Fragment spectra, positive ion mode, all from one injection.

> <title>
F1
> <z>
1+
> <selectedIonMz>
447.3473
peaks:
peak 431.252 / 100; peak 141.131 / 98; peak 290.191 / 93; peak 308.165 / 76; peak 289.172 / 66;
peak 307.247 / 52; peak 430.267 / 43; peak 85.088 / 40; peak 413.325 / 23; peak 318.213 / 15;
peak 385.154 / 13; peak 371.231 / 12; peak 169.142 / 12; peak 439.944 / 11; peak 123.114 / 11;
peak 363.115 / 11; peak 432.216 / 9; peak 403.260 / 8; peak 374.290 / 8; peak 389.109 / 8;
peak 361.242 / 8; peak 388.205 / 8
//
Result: Ion formula probably C28H47O4+. Much of the strong signal is not assigned to this ion. Eluted at 0.6 min.

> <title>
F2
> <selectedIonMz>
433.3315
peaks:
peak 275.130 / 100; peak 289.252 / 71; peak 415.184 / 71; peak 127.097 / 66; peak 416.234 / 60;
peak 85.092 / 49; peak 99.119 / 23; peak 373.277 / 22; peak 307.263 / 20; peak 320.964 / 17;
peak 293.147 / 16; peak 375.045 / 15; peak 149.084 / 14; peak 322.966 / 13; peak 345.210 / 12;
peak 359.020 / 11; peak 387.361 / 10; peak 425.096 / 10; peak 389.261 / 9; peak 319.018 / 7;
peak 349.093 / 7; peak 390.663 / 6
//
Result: Fragment formulas: 307.263 C20H35O2+, 289.252 C20H33O+. Ion formula probably C27H45O4+. Much of the strong signal is not assigned to this ion. Eluted at 0.8 min.

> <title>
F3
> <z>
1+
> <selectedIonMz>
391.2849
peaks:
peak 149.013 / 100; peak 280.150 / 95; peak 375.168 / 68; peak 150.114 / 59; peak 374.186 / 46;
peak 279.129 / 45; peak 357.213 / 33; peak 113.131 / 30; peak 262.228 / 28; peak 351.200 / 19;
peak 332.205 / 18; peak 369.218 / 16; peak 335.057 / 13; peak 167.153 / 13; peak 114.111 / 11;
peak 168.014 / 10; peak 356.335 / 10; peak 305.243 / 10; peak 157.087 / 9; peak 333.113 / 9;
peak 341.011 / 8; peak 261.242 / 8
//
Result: Ion formula probably C24H39O4+. Much of the strong signal is not assigned to this ion. Eluted at 1.8 min.

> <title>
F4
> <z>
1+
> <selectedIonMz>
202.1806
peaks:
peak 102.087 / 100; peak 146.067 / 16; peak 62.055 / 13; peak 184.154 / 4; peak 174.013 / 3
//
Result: Ion formula probably C11H24NO2+. Much of the strong signal is not assigned to this ion. Eluted at 2.8 min.

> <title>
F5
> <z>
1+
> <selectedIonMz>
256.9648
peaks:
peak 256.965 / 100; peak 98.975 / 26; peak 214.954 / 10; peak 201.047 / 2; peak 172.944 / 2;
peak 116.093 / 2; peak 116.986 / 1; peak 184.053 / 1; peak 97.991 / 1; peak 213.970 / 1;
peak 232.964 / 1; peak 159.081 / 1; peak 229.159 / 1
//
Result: Likely inorganic or metal-containing ion. Eluted at 3.4 min.

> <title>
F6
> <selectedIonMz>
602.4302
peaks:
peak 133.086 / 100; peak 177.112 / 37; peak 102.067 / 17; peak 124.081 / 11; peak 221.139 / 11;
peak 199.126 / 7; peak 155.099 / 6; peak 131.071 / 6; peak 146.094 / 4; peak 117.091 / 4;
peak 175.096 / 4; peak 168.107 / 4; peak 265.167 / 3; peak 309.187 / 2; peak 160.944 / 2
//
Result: Small ions: 133.086 C6H13O3+, 131.071 C6H11O3+. Eluted at 6.5 min.

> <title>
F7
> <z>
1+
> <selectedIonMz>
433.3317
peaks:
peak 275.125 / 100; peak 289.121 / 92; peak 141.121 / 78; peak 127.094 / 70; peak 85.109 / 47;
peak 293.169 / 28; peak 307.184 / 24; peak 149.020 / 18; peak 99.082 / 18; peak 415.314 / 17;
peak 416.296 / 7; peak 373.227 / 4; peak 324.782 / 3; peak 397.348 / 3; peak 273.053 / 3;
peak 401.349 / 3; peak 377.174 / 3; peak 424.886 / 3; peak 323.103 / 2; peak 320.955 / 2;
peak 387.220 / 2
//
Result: Ion formula probably C27H45O4+. A better scan would help confirm this. Much of the strong signal is not assigned to this ion. Eluted at 7.1 min.

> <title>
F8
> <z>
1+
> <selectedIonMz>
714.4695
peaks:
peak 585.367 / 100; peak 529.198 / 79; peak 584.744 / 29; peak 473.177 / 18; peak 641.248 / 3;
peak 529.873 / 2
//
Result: Ion formula probably C40H64N3O8+. A better scan would help confirm this. Eluted at 8.0 min.

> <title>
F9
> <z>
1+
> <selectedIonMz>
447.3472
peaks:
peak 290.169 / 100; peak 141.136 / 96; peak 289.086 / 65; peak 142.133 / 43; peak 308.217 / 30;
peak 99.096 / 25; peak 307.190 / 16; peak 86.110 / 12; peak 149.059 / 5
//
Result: Ion formula probably C28H47O4+. Much of the strong signal is not assigned to this ion. Eluted at 8.0 min.

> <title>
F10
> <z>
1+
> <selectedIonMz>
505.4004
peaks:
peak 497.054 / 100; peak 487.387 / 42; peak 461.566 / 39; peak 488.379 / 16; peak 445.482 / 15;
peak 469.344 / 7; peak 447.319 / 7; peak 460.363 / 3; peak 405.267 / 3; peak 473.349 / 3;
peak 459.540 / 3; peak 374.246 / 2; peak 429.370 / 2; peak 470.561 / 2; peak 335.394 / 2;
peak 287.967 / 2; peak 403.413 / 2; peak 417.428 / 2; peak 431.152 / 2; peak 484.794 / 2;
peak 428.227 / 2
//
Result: Ion formula probably C30H53N2O4+. Much of the strong signal is not assigned to this ion. Eluted at 8.3 min.

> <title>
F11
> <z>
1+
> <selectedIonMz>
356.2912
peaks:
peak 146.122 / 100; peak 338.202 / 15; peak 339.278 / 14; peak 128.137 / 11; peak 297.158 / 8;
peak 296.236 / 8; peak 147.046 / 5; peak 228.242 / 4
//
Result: Composition C19H38N3O3+; not identified further. A better scan would help confirm this. Eluted at 8.3 min.

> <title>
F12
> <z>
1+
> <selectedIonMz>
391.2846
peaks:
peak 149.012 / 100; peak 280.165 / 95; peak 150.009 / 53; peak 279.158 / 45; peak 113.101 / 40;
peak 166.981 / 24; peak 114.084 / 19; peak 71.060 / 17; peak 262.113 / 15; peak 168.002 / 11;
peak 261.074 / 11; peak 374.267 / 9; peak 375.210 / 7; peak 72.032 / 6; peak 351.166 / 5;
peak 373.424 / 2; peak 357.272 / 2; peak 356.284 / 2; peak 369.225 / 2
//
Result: Ion formula probably C24H39O4+. Eluted at 8.7 min.

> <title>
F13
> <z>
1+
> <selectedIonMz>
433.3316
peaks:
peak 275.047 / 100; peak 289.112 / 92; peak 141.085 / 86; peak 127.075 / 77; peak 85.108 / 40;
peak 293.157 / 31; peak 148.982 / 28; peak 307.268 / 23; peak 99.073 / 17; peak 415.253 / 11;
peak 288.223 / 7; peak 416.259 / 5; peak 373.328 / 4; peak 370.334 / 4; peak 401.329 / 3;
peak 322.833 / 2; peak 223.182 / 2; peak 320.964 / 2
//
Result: Ion formula probably C27H45O4+. Much of the strong signal is not assigned to this ion. Eluted at 9.5 min.

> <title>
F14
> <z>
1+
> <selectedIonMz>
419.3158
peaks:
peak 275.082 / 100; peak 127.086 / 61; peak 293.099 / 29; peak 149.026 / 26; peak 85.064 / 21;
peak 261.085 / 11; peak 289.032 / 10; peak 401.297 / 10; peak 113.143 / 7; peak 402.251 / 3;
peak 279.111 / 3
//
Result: Composition C26H43O4+; not identified further. A better scan would help confirm this. Much of the strong signal is not assigned to this ion. Eluted at 9.9 min.

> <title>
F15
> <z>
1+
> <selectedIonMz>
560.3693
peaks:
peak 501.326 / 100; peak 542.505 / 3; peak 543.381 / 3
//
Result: Composition C27H56NNaO7P+; not identified further. A better scan would help confirm this. Much of the strong signal is not assigned to this ion. Eluted at 10.0 min.

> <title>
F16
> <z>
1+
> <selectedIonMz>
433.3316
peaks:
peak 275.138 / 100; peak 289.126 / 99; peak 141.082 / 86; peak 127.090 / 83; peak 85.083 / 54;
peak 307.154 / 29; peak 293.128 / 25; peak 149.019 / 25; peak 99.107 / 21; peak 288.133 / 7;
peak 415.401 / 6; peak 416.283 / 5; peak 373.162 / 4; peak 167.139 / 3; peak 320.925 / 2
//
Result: Ion formula probably C27H45O4+. A better scan would help confirm this. Much of the strong signal is not assigned to this ion. Eluted at 10.5 min.

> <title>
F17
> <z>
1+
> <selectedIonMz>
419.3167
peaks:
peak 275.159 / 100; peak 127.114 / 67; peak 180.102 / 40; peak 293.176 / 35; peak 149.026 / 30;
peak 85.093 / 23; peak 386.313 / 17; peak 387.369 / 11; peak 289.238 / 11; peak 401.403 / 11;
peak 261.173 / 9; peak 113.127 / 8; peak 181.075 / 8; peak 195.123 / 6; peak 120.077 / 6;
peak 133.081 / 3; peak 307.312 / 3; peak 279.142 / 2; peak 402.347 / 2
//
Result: Ion formula probably C26H43O4+. This spectrum alone may not be enough to confirm it. Much of the strong signal is not assigned to this ion. Eluted at 11.2 min.

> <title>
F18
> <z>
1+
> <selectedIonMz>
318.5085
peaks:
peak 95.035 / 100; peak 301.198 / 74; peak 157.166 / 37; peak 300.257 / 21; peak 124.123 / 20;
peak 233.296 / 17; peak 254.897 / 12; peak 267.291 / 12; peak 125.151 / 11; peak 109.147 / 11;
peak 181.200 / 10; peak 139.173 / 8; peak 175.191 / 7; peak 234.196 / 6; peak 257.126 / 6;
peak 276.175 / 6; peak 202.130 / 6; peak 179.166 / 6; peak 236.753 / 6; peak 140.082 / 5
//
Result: Small ions: 95.035 C3H3N4+. Eluted at 11.6 min.

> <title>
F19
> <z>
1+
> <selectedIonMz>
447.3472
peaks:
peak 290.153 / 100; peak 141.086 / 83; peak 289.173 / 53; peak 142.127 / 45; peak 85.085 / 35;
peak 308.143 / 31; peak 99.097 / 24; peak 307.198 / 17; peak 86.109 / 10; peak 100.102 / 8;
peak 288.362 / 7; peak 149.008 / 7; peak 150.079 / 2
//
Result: Ion formula probably C28H47O4+. Much of the strong signal is not assigned to this ion. Eluted at 12.6 min.

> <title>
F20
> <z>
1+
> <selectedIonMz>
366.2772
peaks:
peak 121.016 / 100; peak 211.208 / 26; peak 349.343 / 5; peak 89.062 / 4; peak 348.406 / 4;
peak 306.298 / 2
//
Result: Candidate ion formulas, none certain: C18H41NO4P+ 0.14. Eluted at 13.6 min.

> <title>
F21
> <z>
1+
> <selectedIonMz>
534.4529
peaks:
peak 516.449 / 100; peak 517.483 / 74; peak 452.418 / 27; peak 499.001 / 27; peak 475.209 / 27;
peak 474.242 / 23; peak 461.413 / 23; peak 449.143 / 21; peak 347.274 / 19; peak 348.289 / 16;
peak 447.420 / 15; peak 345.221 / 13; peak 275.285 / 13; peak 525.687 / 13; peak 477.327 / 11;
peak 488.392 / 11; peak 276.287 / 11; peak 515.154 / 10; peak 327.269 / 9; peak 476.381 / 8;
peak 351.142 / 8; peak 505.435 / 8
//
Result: Fragment formulas: 447.420 C30H55O2+, 348.289 C22H38NO2+. Ion formula probably C33H60NO4+. Eluted at 14.0 min.

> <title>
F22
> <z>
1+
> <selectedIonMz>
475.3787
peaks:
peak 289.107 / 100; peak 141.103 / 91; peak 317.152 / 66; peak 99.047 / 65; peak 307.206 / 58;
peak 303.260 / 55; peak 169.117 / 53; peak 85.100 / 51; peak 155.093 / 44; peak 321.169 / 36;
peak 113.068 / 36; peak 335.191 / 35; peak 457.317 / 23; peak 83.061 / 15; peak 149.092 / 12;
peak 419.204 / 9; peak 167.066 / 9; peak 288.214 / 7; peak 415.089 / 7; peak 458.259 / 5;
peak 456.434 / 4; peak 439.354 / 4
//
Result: Small ions: 155.093 C6H11N4O+, 141.103 C7H13N2O+, 83.061 C4H7N2+. Eluted at 14.1 min.

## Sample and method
MS platform: LTQ Velos ETD
Run details: method: lipidomics LC-MS/MS positive mode; run type: pooled QC
Data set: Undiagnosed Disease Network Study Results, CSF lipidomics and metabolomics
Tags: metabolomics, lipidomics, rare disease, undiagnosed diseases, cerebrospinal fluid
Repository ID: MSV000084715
